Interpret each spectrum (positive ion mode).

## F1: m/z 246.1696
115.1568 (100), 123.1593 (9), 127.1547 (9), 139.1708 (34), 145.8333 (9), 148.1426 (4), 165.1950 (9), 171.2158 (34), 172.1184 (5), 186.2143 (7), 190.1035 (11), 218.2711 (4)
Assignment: Tentative composition C12H24NO4+. A better scan would help confirm this. Some main peaks are unassigned, so the spectrum may be mixed. Retention 2.8 min.

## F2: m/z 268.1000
136.0973 (100, C5H14NO3+), 250.2804 (14)
Assignment: Tentative composition C13H18NO3S+. A better scan would help confirm this. Retention 2.8 min.

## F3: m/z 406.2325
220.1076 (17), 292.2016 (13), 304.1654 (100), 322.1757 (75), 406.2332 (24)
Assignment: Tentative formulas, best first: C21H32N3O5+ 0.60. The first would be C21H31N3O5 as [M+H]+. If C21H32N3O5+: peaks explained: 322.1757 C16H24N3O4+, 304.1654 C16H22N3O3+, 292.2016 C16H26N3O2+, 220.1076 C11H14N3O2+. Retention 2.8 min.

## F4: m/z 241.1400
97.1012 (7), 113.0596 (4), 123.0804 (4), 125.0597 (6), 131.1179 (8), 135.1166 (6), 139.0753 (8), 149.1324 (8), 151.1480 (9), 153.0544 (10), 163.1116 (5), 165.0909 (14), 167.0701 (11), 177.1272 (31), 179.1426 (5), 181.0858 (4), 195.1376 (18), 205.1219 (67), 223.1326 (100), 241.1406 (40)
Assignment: Fragments with one fitting formula: 97.1012 C7H13+. Retention 2.8 min.

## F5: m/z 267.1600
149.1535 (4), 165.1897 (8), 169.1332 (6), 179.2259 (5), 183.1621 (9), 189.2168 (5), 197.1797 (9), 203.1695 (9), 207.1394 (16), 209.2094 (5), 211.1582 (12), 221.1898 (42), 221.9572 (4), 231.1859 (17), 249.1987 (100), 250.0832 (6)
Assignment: Tentative composition C15H23O4+. A better scan would help confirm this. Some main peaks are unassigned, so the spectrum may be mixed. Retention 2.9 min.

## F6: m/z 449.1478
260.9918 (11, C5H11O8P2+), 337.0233 (54, C11H15O8P2+), 393.0860 (100, C15H23O8P2+ (loss of C4H8)), 449.1487 (18, C19H31O8P2+ precursor)
Assignment: Tentative composition C19H31O8P2+. A better scan would help confirm this. Retention 2.9 min.
Structure candidates for C19H30O8P2 [M+H]+, most likely first: 0.32 CC(C)(C)c1ccc(OP2(=O)OCC3(COP(=O)(O)OC3)CO2)c(C(C)(C)C)c1; 0.68 none of these

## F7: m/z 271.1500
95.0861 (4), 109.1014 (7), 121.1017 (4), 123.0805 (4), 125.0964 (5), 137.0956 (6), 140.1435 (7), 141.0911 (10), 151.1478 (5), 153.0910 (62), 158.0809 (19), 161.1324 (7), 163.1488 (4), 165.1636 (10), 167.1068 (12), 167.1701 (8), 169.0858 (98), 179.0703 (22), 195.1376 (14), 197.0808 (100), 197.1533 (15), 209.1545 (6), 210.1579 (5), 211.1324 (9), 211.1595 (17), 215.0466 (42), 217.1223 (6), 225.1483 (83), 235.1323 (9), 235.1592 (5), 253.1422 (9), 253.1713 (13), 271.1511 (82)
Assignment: Fragments with one fitting formula: 161.1324 C12H17+, 109.1014 C8H13+. Retention 2.9 min.

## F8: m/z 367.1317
160.0879 (100, C11H12O+•), 208.1309 (17), 232.1172 (6, C10H18NO5+), 335.1737 (17), 349.2872 (9)
Assignment: Tentatively COC(=O)C(NC(=O)Cc1ccccc1)C1NC(C(=O)O)C(C)(C)S1 (C17H22N2O5S, [M+H]+). A better scan would help confirm this. Retention 2.9 min.
Structure candidates for C17H22N2O5S [M+H]+, most likely first: 0.67 COC(=O)C(NC(=O)Cc1ccccc1)C1NC(C(=O)O)C(C)(C)S1; 0.33 none of these

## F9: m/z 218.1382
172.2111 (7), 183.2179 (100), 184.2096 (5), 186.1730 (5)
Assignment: Tentative composition C10H20NO4+. Some main peaks are unassigned, so the spectrum may be mixed. Retention 2.9 min.

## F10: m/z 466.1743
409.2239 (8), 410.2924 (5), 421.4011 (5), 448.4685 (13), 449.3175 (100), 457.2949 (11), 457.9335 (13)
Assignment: Tentative composition C19H34NO8P2+. Another ion of the same compound would help confirm this. Some main peaks are unassigned, so the spectrum may be mixed. Retention 2.9 min.

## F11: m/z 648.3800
95.0491 (5, C6H7O+), 99.0441 (33, C5H7O2+), 111.0440 (20, C6H7O2+), 113.0594 (4, C6H9O2+), 117.0909 (5, C6H13O2+), 125.0596 (12, C7H9O2+), 129.0546 (7, C6H9O3+), 131.0700 (11, C6H11O3+), 133.0858 (100, C6H13O3+), 137.0594 (7, C8H9O2+), 155.0700 (31, C8H11O3+), 173.0805 (12, C8H13O4+), 175.0961 (6, C8H15O4+), 177.1117 (18, C8H17O4+), 199.0958 (7, C10H15O4+), 216.1222 (7, C10H18NO4+), 243.1227 (5, C12H19O5+), 287.1469 (4, C14H23O6+)
Assignment: Likely formula C28H54O15 ([M+NH4]+, ion C28H58NO15+). Retention 3.0 min.

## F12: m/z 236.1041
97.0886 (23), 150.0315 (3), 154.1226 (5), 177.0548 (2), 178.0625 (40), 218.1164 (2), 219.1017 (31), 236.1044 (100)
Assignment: Tentative formulas, best first: C9H19NO4P+ 0.17; C14H15NNaO+ 0.11. Retention 3.0 min.

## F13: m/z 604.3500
95.0855 (13, C7H11+), 97.1012 (5, C7H13+), 99.0441 (30, C5H7O2+), 109.1012 (8, C8H13+), 111.0439 (15, C6H7O2+), 121.1011 (6, C9H13+), 125.0596 (9, C7H9O2+), 129.0544 (4, C6H9O3+), 131.0700 (9, C6H11O3+), 133.0858 (100, C6H13O3+), 135.1166 (6, C10H15+), 137.0596 (5, C8H9O2+), 151.0960 (5, C6H15O4+), 155.0701 (25, C8H11O3+), 173.0805 (14, C8H13O4+), 175.0959 (6, C8H15O4+), 177.1118 (24, C8H17O4+), 195.1223 (7, C8H19O5+), 199.0958 (9, C10H15O4+), 217.1071 (7, C10H17O5+), 239.1482 (5, C10H23O6+), 243.1219 (6, C12H19O5+), 261.1325 (11, C12H21O6+), 265.2521 (10, C18H33O+), 287.1481 (7, C14H23O6+), 305.1590 (12, C14H25O7+), 349.1847 (6), 587.3257 (21, C26H51O14+ (loss of NH3))
Assignment: Likely formula C26H50O14 ([M+NH4]+, ion C26H54NO14+). Retention 3.0 min.

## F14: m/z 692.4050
99.0441 (31, C5H7O2+), 111.0440 (19, C6H7O2+), 113.0596 (4, C6H9O2+), 125.0596 (10, C7H9O2+), 129.0544 (8, C6H9O3+), 131.0702 (10, C6H11O3+), 133.0859 (100, C6H13O3+), 137.0596 (5, C8H9O2+), 155.0702 (25, C8H11O3+), 173.0805 (9, C8H13O4+), 175.0965 (5, C8H15O4+), 177.1118 (20, C8H17O4+), 199.0960 (6, C10H15O4+), 243.1216 (4, C12H19O5+), 287.1480 (5, C14H23O6+)
Assignment: Tentative composition C30H62NO16+. Retention 3.1 min.

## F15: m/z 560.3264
99.0441 (38, C5H7O2+), 111.0440 (26, C6H7O2+), 113.0596 (4, C6H9O2+), 125.0596 (13, C7H9O2+), 129.0545 (8, C6H9O3+), 131.0701 (9, C6H11O3+), 133.0858 (100, C6H13O3+), 137.0594 (6, C8H9O2+), 151.0964 (6, C6H15O4+), 155.0700 (36, C8H11O3+), 173.0806 (13, C8H13O4+), 175.0961 (7, C8H15O4+), 177.1117 (18, C8H17O4+), 195.1227 (6, C8H19O5+), 199.0961 (8, C10H15O4+), 217.1066 (5, C10H17O5+), 243.1219 (6, C12H19O5+), 261.1325 (9, C12H21O6+), 287.1488 (5, C14H23O6+), 305.1593 (7, C14H25O7+), 543.3014 (5, C24H47O13+ (loss of NH3))
Assignment: Likely formula C24H46O13 ([M+NH4]+, ion C24H50NO13+). Retention 3.2 min.

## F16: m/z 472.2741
95.0482 (5, C6H7O+), 97.0650 (6, C6H9O+), 99.0441 (47, C5H7O2+), 101.0597 (6, C5H9O2+), 102.0548 (5), 103.0386 (5, C4H7O3+), 111.0440 (32, C6H7O2+), 113.0599 (9, C6H9O2+), 115.0739 (4), 125.0597 (13, C7H9O2+), 127.0398 (4, C6H7O3+), 129.0547 (11, C6H9O3+), 131.0700 (14, C6H11O3+), 133.0857 (100, C6H13O3+), 151.0965 (6, C6H15O4+), 155.0699 (49, C8H11O3+), 173.0807 (23, C8H13O4+), 175.0993 (8), 177.1117 (23, C8H17O4+), 195.1211 (4), 199.0962 (7, C10H15O4+), 217.1065 (24, C10H17O5+), 261.1321 (25), 305.1594 (12), 322.0359 (7), 411.2180 (5), 455.2467 (29, C20H39O11+ (loss of NH3))
Assignment: Likely formula C20H38O11 ([M+NH4]+, ion C20H42NO11+). Retention 3.2 min.

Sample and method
Sample origin: Homo sapiens
Mass spectrometer: LTQ Orbitrap Velos
Study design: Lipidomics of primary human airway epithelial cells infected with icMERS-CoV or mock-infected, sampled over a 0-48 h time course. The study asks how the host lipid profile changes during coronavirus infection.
Material: primary human airway epithelial cells
Treatment: icMERS-CoV infection
Time: 24 h
Method: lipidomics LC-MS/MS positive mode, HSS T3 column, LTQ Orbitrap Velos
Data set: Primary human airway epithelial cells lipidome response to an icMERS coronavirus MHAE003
